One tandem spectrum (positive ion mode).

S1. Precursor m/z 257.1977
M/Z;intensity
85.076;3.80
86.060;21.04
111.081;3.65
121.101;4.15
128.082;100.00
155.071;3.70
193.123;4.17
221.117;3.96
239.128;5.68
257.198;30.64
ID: Likely formula C12H24N4O2 ([M+H]+, ion C12H25N4O2+). Confidence 0.72. tR 5.6 min.
Assigned peaks: 86.060: C4H8NO+; 121.101: C9H13+; 128.082: C5H10N3O+; 257.198: C12H25N4O2+ precursor

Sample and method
Source given for the study: environmental samples
Mass spectrometer: Q Exactive
Preparation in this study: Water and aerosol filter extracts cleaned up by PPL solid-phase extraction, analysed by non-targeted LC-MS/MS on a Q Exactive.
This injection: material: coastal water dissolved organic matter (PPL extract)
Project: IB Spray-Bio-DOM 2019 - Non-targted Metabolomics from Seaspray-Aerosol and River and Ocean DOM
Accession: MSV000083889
